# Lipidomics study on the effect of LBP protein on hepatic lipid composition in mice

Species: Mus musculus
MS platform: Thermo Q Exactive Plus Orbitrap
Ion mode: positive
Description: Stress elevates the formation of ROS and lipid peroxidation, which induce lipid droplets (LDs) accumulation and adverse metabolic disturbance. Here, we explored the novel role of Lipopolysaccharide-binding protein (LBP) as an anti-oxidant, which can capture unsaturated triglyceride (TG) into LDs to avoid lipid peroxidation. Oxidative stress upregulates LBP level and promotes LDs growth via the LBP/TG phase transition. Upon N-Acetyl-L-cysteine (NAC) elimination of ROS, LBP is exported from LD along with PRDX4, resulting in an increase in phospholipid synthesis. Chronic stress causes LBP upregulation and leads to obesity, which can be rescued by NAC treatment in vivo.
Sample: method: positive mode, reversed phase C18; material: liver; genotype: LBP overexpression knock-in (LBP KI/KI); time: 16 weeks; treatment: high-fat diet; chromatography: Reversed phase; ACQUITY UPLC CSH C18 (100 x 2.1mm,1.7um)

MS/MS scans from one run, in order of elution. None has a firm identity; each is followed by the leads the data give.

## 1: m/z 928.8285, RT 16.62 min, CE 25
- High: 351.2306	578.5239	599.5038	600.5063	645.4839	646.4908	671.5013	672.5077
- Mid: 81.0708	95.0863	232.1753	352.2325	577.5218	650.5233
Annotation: Composition C59H108NO6+; not identified further. The selected precursor is its M+2 isotope peak. The spectrum may be mixed.

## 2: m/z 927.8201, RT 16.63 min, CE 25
- High: 81.0708 [C6H9+]	95.0864 [C7H11+]	103.0796	109.1022 [C8H13+]	121.1017 [C9H13+]	576.5080	577.5162	599.5038 [C34H67N2O6+]	603.5305	627.5295 [C40H69NO4+•]	628.5363 [C40H70NO4+]	629.5466	645.4878 [C38H65N2O6+]	671.5028
Annotation: Best ion formula, uncertain: C58H107N2O6+. This ion alone may not settle the call.

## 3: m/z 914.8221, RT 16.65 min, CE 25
- High: 264.2697	586.5931	617.5434 [C39H71NO4+•]
- Mid: 81.0705 [C6H9+]	95.0861 [C7H11+]	135.1167	589.5115 [C37H67NO4+•]	600.5046 [C38H66NO4+]	601.5134 [C38H67NO4+•]	603.5220	614.5204 [C39H68NO4+]	615.5260 [C39H69NO4+•]	616.5461 [C40H72O4+•]	629.5425
Annotation: Composition C58H108NO6+; not identified further. Class: Glycerolipids.

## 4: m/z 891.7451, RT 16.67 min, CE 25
- High: 891.7439 [precursor]
- Mid: 609.4875	623.5037 [C39H68NaO4+]
- Low: 81.0709 [C6H9+]	95.0864 [C7H11+]	99.0798	99.0880	121.1022 [C9H13+]	222.9250	587.5061	589.5218	601.5203 [C37H70NaO4+]	611.5033	625.5188
Annotation: Composition C56H100NaO6+; not identified further. Class: Glycerolipids.

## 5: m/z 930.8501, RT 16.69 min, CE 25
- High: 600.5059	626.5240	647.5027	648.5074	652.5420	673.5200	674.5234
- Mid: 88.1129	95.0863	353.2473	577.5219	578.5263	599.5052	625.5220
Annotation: Composition C59H112NO6+; not identified further. A better scan would help confirm this. The spectrum may be mixed.

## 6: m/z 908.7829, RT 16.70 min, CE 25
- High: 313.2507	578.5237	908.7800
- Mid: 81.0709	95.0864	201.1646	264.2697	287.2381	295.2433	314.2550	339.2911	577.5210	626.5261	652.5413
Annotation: Best ion formula, uncertain: C59H103O6+. The selected precursor is its M+1 isotope peak.

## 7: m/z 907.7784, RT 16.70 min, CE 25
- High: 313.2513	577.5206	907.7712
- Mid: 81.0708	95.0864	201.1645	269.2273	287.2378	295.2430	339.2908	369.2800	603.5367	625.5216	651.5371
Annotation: Low-mass fragments fit 95.0864 C7H11+, 81.0708 C6H9+.

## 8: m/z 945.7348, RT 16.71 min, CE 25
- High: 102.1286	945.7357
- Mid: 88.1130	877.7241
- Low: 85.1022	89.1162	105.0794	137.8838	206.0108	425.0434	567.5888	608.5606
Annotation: Composition C59H102KO6+; not identified further. This ion alone may not settle the call.

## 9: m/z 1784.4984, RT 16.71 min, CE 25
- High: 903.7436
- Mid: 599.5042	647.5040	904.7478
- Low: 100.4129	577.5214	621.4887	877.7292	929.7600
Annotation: Composition C114H200NaO12+; not identified further. This ion alone may not settle the call. Much of the strong signal is not assigned to this ion.

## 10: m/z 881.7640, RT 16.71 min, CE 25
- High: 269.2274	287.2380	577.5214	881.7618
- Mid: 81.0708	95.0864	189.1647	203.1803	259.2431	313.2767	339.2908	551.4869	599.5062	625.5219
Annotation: Composition C57H101O6+; not identified further.

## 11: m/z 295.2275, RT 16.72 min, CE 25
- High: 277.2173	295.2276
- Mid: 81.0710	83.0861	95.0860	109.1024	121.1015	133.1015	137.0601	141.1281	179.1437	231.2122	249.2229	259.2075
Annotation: Likely formula C18H30O3 ([M+H]+, ion C18H31O3+).

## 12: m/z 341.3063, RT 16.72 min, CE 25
- High: 81.0710 [C6H9+]	83.0865 [C6H11+]	95.0863 [C7H11+]	97.1020 [C7H13+]	245.2282 [C18H29+ (C3H12O3 lost)]	263.2372	299.2586	341.3094 [precursor]
- Mid: 109.1019 [C8H13+]	111.1179 [C8H15+]	123.1179 [C9H15+]	155.1437 [C10H19O+]	253.2540 [C17H33O+ (C4H8O2 lost)]	281.2484
Annotation: Composition C21H41O3+; not identified further. Possibly formed in the source.

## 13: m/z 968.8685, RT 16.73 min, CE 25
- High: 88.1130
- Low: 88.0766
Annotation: Best ion formula, uncertain: C62H114NO6+. Class: Glycerolipids.

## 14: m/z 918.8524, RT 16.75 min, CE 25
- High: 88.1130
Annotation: Best ion formula, uncertain: C58H112NO6+.

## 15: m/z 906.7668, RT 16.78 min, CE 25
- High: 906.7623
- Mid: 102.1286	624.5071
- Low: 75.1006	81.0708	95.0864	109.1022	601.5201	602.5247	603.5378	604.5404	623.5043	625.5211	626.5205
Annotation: Best ion formula, uncertain: C57H102NaO6+. The selected precursor is its M+1 isotope peak. The spectrum may be mixed.

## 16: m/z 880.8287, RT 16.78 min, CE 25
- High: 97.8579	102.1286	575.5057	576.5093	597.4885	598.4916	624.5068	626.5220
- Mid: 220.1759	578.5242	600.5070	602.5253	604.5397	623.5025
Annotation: Best ion formula, uncertain: C55H108NO6+. The selected precursor is its M+2 isotope peak. The spectrum may be mixed.

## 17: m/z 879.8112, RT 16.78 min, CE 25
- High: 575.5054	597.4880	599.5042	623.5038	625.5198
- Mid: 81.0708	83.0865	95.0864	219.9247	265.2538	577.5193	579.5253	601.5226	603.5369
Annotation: Low-mass fragments fit 95.0864 C7H11+, 83.0865 C6H11+, 81.0708 C6H9+. The spectrum may be mixed.

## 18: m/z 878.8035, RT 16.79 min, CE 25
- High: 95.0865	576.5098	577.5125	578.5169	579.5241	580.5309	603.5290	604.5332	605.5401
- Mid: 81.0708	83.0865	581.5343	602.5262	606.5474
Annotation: Best ion formula, uncertain: C55H106NO6+. The selected precursor is its M+2 isotope peak.

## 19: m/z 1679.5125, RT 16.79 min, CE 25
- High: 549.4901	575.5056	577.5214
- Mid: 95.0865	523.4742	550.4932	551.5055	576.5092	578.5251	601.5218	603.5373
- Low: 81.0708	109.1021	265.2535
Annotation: Composition C106H200NO12+; not identified further. This ion alone may not settle the call. Much of the strong signal is not assigned to this ion.

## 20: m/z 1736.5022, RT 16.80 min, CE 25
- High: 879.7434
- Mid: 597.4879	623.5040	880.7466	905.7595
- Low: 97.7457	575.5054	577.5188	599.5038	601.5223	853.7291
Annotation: Composition C110H200NaO12+; not identified further. This ion alone may not settle the call. Much of the strong signal is not assigned to this ion.

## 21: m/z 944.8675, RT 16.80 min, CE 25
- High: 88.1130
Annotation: Composition C60H114NO6+; not identified further. A better scan would help confirm this.

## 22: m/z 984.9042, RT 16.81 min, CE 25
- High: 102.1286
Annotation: Best ion formula, uncertain: C63H118NO6+.

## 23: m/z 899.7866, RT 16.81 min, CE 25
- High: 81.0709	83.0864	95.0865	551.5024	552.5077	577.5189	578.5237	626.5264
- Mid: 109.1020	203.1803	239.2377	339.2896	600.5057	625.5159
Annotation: Low-mass fragments fit 109.1020 C8H13+, 95.0865 C7H11+, 83.0864 C6H11+, 81.0709 C6H9+.

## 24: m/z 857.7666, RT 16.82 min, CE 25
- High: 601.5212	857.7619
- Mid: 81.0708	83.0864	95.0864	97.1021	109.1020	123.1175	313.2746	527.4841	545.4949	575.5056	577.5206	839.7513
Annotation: Best ion formula, uncertain: C55H101O6+.

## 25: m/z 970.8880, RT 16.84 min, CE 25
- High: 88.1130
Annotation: Best ion formula, uncertain: C62H116NO6+. A better scan would help confirm this.

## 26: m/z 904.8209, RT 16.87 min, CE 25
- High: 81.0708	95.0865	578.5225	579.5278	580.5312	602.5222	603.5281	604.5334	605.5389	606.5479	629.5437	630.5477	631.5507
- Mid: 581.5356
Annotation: Low-mass fragments fit 95.0865 C7H11+, 81.0708 C6H9+.

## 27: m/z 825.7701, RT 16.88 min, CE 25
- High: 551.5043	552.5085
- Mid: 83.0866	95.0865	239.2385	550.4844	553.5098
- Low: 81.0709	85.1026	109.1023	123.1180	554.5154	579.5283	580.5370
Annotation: Low-mass fragments fit 95.0865 C7H11+, 83.0866 C6H11+.

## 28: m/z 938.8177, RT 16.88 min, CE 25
- High: 81.0709 [C6H9+]	95.0864 [C7H11+]	591.5368	617.5535 [C40H73O4+]	625.5201	639.5380 [C42H71O4+]	651.5391 [C43H71O4+]	880.7484 [C56H98NO6+ (C4H10 lost)]
- Mid: 83.0865 [C6H11+]	109.1021 [C8H13+]	121.1020 [C9H13+]	135.1174 [C10H15+]	313.2515	339.2910 [C21H39O3+]
Annotation: Composition C60H108NO6+; not identified further. Class: Glycerolipids.

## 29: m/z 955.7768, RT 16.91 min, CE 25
- High: 955.7760 [precursor]
- Mid: 605.5490	627.5352 [C39H72NaO4+]	655.5610	671.5040 [C43H68NaO4+]
- Low: 81.0709 [C6H9+]	95.0864 [C7H11+]	109.1021 [C8H13+]	121.1020 [C9H13+]	351.2315 [C22H32NaO2+]	604.5397	654.5571	656.5687	673.5198 [C43H70NaO4+]
Annotation: Composition C61H104NaO6+; not identified further. Class: Glycerolipids. The spectrum may be mixed.
